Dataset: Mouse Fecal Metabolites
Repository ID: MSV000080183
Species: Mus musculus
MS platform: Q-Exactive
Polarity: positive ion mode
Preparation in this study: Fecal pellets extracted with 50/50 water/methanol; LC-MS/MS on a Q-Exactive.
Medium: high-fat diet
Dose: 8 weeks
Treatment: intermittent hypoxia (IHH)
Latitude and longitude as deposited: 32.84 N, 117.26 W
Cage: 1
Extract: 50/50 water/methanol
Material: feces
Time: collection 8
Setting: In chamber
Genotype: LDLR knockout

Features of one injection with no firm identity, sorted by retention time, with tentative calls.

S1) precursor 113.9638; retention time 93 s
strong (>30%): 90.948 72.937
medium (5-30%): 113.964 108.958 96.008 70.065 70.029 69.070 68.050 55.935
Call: Reads as iron adduct ion (FeC2H4NO+).

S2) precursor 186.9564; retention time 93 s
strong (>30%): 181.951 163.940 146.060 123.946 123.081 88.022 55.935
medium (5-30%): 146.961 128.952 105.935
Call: Reads as iron adduct ion (FeC4H5NO4+).

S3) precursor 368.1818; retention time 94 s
strong (>30%): 223.108 [C11H15N2O3+] 136.078 110.071 [C5H8N3+] 86.097 [C5H12N+] 72.081 [C4H10N+] 70.065 [C4H8N+]
medium (5-30%): 157.078 130.088 120.081 [C8H10N+] 84.081 [C5H10N+]
Call: Tentatively Ser-Tyr-Val, CC(C)C(NC(=O)C(Cc1ccc(O)cc1)NC(=O)C(N)CO)C(=O)O or a related isomer (C17H25N3O6, [M+H]+).
Candidates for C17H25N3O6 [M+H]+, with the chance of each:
- Ser-Tyr-Val, CC(C)C(NC(=O)C(Cc1ccc(O)cc1)NC(=O)C(N)CO)C(=O)O (0.66)
- Tyr-Ser-Val, CC(C)C(NC(=O)C(CO)NC(=O)C(N)Cc1ccc(O)cc1)C(=O)O (0.05)
- none of these (0.29)

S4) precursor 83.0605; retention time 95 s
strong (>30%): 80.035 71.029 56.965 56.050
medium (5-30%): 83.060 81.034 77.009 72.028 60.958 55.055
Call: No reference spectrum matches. No confident formula. Neutral losses: HCN to 56.050. Fragments with one fitting formula: 56.050 C3H6N+, 55.055 C4H7+.

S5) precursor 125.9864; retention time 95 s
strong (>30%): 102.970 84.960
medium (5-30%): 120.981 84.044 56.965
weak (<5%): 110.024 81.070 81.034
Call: Reads as calcium adduct ion (CaC3H4NO2+).

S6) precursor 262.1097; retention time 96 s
strong (>30%): 120.081 [C8H10N+] 109.101 [C8H13+] 70.065 [C4H8N+]
medium (5-30%): 262.110 [C11H20NO4S+ (precursor)] 206.048 [C7H12NO4S+ (C4H8 lost)] 126.022 [C2H8NO3S+] 123.117 [C9H15+] 116.071 [C5H10NO2+] 104.053 [C4H10NS+] 86.096 [C5H12N+]
Call: Tentative composition C11H20NO4S+.

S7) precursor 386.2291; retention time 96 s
strong (>30%): 386.228 [C18H32N3O6+ (precursor)] 110.071 [C5H8N3+]
medium (5-30%): 340.223 [C17H30N3O4+ (CH2O2 lost)] 229.155 [C11H21N2O3+] 217.118 [C9H17N2O4+] 156.079 95.061 [C5H7N2+] 86.096 [C5H12N+] 72.081 [C4H10N+] 70.065 [C4H8N+]
Call: Ion C18H32N3O6+, likely [M+H]+ of C18H31N3O6; structure open.

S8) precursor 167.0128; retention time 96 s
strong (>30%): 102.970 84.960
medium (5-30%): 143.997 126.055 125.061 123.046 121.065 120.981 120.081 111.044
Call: Reads as inorganic or metal-containing ion.

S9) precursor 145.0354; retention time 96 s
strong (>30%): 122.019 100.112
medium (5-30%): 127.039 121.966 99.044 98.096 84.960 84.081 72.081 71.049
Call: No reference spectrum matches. No confident formula.

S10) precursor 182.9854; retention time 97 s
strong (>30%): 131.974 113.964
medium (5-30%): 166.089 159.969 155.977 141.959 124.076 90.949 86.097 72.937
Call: Reads as inorganic or metal-containing ion.

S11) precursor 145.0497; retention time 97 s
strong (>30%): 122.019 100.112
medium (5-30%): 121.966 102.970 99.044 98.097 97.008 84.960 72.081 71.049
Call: Ion formula C6H9O4+; adduct and structure open. Much of the strong signal is not assigned to this ion.

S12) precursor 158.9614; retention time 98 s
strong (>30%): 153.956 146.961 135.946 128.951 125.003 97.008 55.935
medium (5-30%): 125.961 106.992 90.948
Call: Reads as inorganic or metal-containing ion.

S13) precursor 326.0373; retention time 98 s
strong (>30%): 326.037 [C11H12N5O3S2+ (precursor)] 309.016 308.026 [C11H10N5O2S2+ (H2O lost)] 261.034 261.011 [C7H9N4O3S2+ (C4H3N lost)] 233.040 233.016 [C6H9N4O2S2+ (C5H3NO lost)] 116.071 86.096 70.065 [C4H8N+]
Call: [M+H]+ of C11H11N5O3S2, probably Urothion, CSc1c(C(O)CO)sc2nc3nc(N)[nH]c(=O)c3nc12.
Candidates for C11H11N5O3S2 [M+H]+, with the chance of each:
- Urothion, CSc1c(C(O)CO)sc2nc3nc(N)[nH]c(=O)c3nc12 (0.72)
- none of these (0.28)

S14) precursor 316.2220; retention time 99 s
strong (>30%): 199.144 [C10H19N2O2+] 171.149 [C9H19N2O+] 72.081 [C4H10N+]
medium (5-30%): 217.154 [C10H21N2O3+ (C5H9NO lost)] 173.129 [C8H17N2O2+] 172.153 116.071 [C5H10NO2+] 102.091 [C5H12NO+] 86.096 [C5H12N+] 70.065 [C4H8N+]
Call: Likely CC(C)C(N)C(=O)NC(C(=O)NC(C(=O)O)C(C)C)C(C)C or a close isomer (C15H29N3O4, [M+H]+). Likely class: Polypeptides.
Candidates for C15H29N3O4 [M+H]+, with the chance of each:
- CC(C)C(N)C(=O)NC(C(=O)NC(C(=O)O)C(C)C)C(C)C (0.70)
- none of these (0.30)

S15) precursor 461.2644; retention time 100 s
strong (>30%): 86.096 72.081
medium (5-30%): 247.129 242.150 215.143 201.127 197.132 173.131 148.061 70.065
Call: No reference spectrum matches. Tentative formulas, best first: C25H37N2O6+, score 0.33. Fragments with one fitting formula: 86.096 C5H12N+, 72.081 C4H10N+, 70.065 C4H8N+.

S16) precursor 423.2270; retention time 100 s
strong (>30%): 233.165 [C14H21N2O+] 120.081 [C8H10N+] 86.096 [C5H12N+]
medium (5-30%): 261.159 [C15H21N2O2+] 234.169 163.073 136.076 [C8H10NO+] 121.084 72.081 [C4H10N+] 70.065 [C4H8N+]
Call: Tentative composition C20H31N4O6+. This scan alone may not settle the call.
Candidates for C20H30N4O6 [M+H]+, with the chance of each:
- Ile-Gln-Tyr, CCC(C)C(N)C(=O)NC(CCC(N)=O)C(=O)NC(Cc1ccc(O)cc1)C(=O)O (0.14)
- none of these (0.86)

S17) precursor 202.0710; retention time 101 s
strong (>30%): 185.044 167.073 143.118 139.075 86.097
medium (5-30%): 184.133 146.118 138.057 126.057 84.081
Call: Tentative composition C8H12NO5+.

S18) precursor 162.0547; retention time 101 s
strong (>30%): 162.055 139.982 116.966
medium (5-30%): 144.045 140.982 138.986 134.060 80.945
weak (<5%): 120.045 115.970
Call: Ion formula C9H8NO2+; adduct and structure open. This scan alone may not settle the call. Much of the strong signal is not assigned to this ion.

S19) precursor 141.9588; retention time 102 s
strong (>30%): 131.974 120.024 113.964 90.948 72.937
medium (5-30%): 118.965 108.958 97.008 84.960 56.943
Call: Reads as inorganic or metal-containing ion.

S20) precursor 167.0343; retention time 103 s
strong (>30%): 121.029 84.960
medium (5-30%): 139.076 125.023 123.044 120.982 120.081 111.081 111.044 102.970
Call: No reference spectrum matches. No confident formula. Neutral losses: C2H2O to 125.023, CO2 to 123.044, CH2O2 to 121.029.

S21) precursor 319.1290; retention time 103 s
strong (>30%): 258.112 [C15H16NO3+ (CH3NO2 lost)] 238.086 [C15H12NO2+ (CH7NO3 lost)] 222.091 [C15H12NO+ (CH7NO4 lost)] 196.076 [C13H10NO+] 173.129 159.113 123.044 [C7H7O2+] 86.096 [C5H12N+] 72.081 [C4H10N+] 70.065 [C4H8N+]
Call: Tentative composition C16H19N2O5+. The call may need more than this one scan.

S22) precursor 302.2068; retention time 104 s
strong (>30%): 157.133 [C8H17N2O+] 86.096 [C5H12N+]
medium (5-30%): 185.129 [C9H17N2O2+] 158.137 120.081 [C8H10N+] 87.100 84.081 [C5H10N+] 74.060 [C3H8NO+] 72.081 [C4H10N+] 70.065 [C4H8N+]
Call: Tentatively Ala-Ile-Val, CCC(C)C(NC(=O)C(C)N)C(=O)NC(C(=O)O)C(C)C or a related isomer (C14H27N3O4, [M+H]+).
Candidates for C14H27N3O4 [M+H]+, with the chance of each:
- Ala-Ile-Val, CCC(C)C(NC(=O)C(C)N)C(=O)NC(C(=O)O)C(C)C (0.56)
- Ala-Leu-Val, CC(C)CC(NC(=O)C(C)N)C(=O)NC(C(=O)O)C(C)C (0.06)
- none of these (0.38)

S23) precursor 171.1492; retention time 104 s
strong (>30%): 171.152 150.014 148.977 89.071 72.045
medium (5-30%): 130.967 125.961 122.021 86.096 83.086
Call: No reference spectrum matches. No confident formula. Fragments with one fitting formula: 89.071 C3H9N2O+, 86.096 C5H12N+, 83.086 C6H11+, 72.045 C3H6NO+.

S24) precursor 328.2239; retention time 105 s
strong (>30%): 185.165 [C10H21N2O+] 116.071 [C5H10NO2+] 86.096 [C5H12N+] 72.081 [C4H10N+] 70.065 [C4H8N+]
medium (5-30%): 213.161 [C11H21N2O2+] 187.144 [C9H19N2O2+] 129.102 [C6H13N2O+] 110.072 [C5H8N3+] 84.081 [C5H10N+]
Call: Tentatively Leu-Val-Pro, CC(C)CC(N)C(=O)NC(C(=O)N1CCCC1C(=O)O)C(C)C or a related isomer (C16H29N3O4, [M+H]+).
Candidates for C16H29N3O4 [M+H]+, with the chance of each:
- Ile-Val-Pro, CCC(C)C(N)C(=O)NC(C(=O)N1CCCC1C(=O)O)C(C)C (0.10)
- Val-Ile-Pro, CCC(C)C(NC(=O)C(N)C(C)C)C(=O)N1CCCC1C(=O)O (0.08)
- Leu-Val-Pro, CC(C)CC(N)C(=O)NC(C(=O)N1CCCC1C(=O)O)C(C)C (0.06)
- Val-Leu-Pro, CC(C)CC(NC(=O)C(N)C(C)C)C(=O)N1CCCC1C(=O)O (0.04)
- none of these (0.72)

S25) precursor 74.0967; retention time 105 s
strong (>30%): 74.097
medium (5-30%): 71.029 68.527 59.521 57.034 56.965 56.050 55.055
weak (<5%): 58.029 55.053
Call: Tentative composition C4H12N+.

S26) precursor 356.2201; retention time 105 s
strong (>30%): 356.218 [C17H30N3O5+ (precursor)] 110.071 [C5H8N3+] 70.065 [C4H8N+]
medium (5-30%): 310.212 [C16H28N3O3+ (CH2O2 lost)] 227.106 [C15H15O2+] 199.111 [C14H15O+] 156.077 [C6H10N3O2+] 116.072 86.096 [C5H12N+] 72.081 [C4H10N+]
Call: Tentative composition C17H30N3O5+. This scan alone may not settle the call.

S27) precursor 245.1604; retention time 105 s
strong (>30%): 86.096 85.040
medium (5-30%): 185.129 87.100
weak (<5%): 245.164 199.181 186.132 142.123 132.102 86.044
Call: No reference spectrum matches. Tentative formulas, best first: C10H21N4O3+, score 0.51. Top candidate: [M+H]+ of C10H20N4O3. Assuming C10H21N4O3+: main product ions: 185.129 C9H17N2O2+, 142.123 C8H16NO+, 132.102 C6H14NO2+, 86.096 C5H12N+, 85.040 C3H5N2O+.

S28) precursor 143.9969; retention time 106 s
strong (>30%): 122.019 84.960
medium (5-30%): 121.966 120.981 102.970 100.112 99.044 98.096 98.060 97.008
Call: Reads as inorganic or metal-containing ion. This scan alone may not settle the call.

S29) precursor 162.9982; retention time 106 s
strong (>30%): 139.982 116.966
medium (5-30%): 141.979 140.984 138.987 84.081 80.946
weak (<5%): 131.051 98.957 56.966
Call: Reads as inorganic or metal-containing ion.

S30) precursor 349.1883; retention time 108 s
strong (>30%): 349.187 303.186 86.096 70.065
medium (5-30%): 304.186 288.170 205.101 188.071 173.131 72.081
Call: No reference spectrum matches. Tentative formulas, best first: C22H25N2O2+, score 0.34. Fragments with one fitting formula: 86.096 C5H12N+, 72.081 C4H10N+, 70.065 C4H8N+.

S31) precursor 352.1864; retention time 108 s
strong (>30%): 182.081 [C9H12NO3+] 143.118 [C7H15N2O+] 86.096 [C5H12N+]
medium (5-30%): 239.103 [C11H15N2O4+] 171.115 165.055 [C9H9O3+] 136.076 [C8H10NO+] 84.082 [C5H10N+] 72.081 [C4H10N+] 70.065 [C4H8N+]
Call: Tentatively Gly-Ile-Tyr, CCC(C)C(NC(=O)CN)C(=O)NC(Cc1ccc(O)cc1)C(=O)O or a related isomer (C17H25N3O5, [M+H]+).
Candidates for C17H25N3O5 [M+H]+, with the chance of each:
- Gly-Leu-Tyr, CC(C)CC(NC(=O)CN)C(=O)NC(Cc1ccc(O)cc1)C(=O)O (0.07)
- Gly-Ile-Tyr, CCC(C)C(NC(=O)CN)C(=O)NC(Cc1ccc(O)cc1)C(=O)O (0.06)
- Ile-Gly-Tyr, CCC(C)C(N)C(=O)NCC(=O)NC(Cc1ccc(O)cc1)C(=O)O (0.06)
- Leu-Gly-Tyr, CC(C)CC(N)C(=O)NCC(=O)NC(Cc1ccc(O)cc1)C(=O)O (0.05)
- none of these (0.76)

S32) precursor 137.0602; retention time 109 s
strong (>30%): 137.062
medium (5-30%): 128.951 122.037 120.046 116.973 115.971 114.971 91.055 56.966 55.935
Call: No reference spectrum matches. No confident formula. Neutral losses: CH2O2 to 91.055. Fragments with one fitting formula: 91.055 C7H7+.

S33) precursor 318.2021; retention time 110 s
strong (>30%): 159.113 [C7H15N2O2+]
medium (5-30%): 201.124 [C9H17N2O3+] 187.108 [C8H15N2O3+] 173.129 [C8H17N2O2+] 160.116 143.118 [C7H15N2O+] 87.055 [C3H7N2O+] 86.096 [C5H12N+] 72.081 [C4H10N+] 60.045 [C2H6NO+]
Call: Tentatively Ser-Val-Leu, CC(C)CC(NC(=O)C(NC(=O)C(N)CO)C(C)C)C(=O)O or a related isomer (C14H27N3O5, [M+H]+).
Candidates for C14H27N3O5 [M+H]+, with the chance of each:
- Ser-Val-Ile, CCC(C)C(NC(=O)C(NC(=O)C(N)CO)C(C)C)C(=O)O (0.20)
- Ser-Val-Leu, CC(C)CC(NC(=O)C(NC(=O)C(N)CO)C(C)C)C(=O)O (0.15)
- Ser-Leu-Val, CC(C)CC(NC(=O)C(N)CO)C(=O)NC(C(=O)O)C(C)C (0.07)
- none of these (0.58)

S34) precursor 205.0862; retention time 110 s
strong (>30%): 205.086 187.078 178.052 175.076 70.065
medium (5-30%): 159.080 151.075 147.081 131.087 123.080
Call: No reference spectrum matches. No confident formula. Neutral losses: CH2O to 175.076, CH2O2 to 159.080, C2H2O3 to 131.087. Fragments with one fitting formula: 70.065 C4H8N+.
